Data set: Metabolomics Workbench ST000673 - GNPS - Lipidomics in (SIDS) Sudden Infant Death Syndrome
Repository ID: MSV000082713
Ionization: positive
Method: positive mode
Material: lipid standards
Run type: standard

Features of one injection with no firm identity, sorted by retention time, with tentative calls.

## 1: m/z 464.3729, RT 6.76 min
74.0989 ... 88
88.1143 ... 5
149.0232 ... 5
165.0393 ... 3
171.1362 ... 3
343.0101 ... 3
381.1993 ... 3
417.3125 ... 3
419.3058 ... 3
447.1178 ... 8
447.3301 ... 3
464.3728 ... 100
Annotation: Best ion formula, uncertain: C28H50NO4+. This scan alone may not settle the call.

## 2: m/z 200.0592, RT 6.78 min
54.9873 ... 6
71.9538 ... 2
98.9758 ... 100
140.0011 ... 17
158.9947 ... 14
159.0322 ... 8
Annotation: Likely calcium adduct ion: CaC7H14NO3+.

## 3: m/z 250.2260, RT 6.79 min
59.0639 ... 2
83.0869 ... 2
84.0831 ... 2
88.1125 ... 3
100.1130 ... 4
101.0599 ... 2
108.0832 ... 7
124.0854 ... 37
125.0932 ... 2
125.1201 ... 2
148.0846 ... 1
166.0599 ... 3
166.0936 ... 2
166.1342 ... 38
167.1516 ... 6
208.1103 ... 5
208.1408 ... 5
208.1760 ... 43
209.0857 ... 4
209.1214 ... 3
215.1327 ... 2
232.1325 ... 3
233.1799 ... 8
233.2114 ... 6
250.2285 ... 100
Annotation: Small ions: 100.1130 C6H14N+, 88.1125 C5H14N+. No formula scored well. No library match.

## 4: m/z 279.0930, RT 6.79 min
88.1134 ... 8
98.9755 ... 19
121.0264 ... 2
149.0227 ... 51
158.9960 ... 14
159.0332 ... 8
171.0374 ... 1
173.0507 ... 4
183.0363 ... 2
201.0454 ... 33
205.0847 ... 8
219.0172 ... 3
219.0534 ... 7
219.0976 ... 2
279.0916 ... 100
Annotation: The ion is C18H16OP+.

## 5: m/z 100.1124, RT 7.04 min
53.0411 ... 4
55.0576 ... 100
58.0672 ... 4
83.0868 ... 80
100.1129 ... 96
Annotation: The ion is C6H14N+.

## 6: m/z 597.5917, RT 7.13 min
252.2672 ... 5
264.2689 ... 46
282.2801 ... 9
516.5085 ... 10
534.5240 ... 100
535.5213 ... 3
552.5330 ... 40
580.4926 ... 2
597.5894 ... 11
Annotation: Probably Cer 37:1;O2, C37H73NO3, as [M+NH4]+.
Assigned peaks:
  m/z 252.2672 C17H34N+
  m/z 264.2689 C18H34N+
  m/z 282.2801 C18H36NO+
  m/z 534.5240 C35H68NO2+ loss of C2H9NO
  m/z 552.5330 C35H70NO3+ loss of C2H7N
  m/z 597.5894 C37H77N2O3+ precursor

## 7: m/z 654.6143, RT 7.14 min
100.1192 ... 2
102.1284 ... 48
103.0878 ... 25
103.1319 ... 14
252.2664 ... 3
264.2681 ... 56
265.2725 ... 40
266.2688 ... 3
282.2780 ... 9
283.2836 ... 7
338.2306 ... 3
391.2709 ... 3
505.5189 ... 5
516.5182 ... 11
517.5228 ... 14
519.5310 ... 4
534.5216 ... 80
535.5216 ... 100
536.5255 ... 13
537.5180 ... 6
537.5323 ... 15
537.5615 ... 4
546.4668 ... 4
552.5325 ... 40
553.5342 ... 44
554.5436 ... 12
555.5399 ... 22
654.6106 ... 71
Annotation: Small ions: 102.1284 C6H16N+. Tentative formulas, best first: C44H80NO2+, score 0.22. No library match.

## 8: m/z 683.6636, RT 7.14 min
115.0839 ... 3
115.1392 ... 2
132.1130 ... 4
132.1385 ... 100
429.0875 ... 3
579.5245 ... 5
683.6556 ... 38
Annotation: Small ions: 132.1385 C7H18NO+. Tentative formulas, best first: C42H87N2O4+, score 0.25. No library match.

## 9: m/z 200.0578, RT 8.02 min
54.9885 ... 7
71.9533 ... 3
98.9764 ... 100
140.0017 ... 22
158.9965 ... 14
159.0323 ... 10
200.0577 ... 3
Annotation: Likely calcium adduct ion: CaC7H14NO3+.

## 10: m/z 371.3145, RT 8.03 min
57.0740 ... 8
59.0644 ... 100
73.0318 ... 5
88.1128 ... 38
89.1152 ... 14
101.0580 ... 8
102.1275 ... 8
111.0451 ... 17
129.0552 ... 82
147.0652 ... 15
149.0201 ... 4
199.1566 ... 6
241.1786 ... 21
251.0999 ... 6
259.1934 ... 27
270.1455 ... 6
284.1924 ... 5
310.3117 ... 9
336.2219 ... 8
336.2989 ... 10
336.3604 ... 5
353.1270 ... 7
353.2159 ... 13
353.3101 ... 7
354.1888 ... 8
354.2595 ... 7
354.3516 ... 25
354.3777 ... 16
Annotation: Best ion formula, uncertain: C22H43O4+.

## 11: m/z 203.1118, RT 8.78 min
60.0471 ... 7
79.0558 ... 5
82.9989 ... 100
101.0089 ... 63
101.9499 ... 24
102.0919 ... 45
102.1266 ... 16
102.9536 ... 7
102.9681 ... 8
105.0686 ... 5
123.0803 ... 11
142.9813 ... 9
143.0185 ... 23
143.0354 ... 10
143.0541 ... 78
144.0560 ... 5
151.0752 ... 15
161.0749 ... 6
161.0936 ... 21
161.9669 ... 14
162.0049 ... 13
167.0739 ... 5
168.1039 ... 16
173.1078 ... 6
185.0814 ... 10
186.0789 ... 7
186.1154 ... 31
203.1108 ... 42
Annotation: No formula scored well. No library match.

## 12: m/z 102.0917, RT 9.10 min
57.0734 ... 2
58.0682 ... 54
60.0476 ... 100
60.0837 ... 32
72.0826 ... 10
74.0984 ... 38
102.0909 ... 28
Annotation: Best ion formula, uncertain: C5H12NO+.

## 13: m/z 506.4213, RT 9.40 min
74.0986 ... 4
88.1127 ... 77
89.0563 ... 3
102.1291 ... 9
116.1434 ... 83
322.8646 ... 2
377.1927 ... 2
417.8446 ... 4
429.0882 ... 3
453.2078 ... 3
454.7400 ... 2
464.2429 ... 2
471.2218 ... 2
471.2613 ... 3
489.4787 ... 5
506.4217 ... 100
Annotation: Small ions: 116.1434 C7H18N+, 88.1127 C5H14N+. Tentative formulas, best first: C31H56NO4+, score 0.44. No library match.

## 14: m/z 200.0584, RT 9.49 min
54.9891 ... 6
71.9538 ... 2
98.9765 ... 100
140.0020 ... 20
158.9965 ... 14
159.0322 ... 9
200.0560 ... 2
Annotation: Likely calcium adduct ion: CaC7H14NO3+.

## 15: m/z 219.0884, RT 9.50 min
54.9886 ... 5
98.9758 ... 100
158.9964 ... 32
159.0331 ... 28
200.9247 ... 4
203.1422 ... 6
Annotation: Reads as metal adduct ion.

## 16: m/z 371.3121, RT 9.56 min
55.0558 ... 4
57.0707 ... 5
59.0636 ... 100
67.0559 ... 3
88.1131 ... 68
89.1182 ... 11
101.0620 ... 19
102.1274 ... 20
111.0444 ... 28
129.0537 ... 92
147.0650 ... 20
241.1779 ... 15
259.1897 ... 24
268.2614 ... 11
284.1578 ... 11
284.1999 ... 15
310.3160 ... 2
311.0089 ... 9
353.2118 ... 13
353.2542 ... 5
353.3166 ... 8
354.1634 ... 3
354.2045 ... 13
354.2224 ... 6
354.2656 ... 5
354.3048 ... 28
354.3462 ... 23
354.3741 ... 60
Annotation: Small ions: 111.0444 C6H7O2+, 102.1274 C6H16N+, 57.0707 C4H9+. No formula scored well. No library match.

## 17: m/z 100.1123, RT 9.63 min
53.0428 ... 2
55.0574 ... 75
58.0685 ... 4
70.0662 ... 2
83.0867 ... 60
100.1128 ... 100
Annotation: The ion is C6H14N+.

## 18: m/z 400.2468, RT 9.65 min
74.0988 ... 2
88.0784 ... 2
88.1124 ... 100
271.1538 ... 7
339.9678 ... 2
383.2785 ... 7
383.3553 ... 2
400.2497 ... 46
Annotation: Small ions: 88.1124 C5H14N+. Tentative formulas, best first: C24H34NO4+, score 0.42; C17H39NO7P+, score 0.09. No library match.

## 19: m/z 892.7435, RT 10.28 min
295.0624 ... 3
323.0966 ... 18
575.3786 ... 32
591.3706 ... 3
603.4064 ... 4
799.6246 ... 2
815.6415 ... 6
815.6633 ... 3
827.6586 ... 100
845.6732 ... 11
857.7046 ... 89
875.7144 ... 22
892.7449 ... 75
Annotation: Losses from the precursor: NH3 to 875.7144, H2O + NH3 to 857.7046. No formula scored well. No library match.
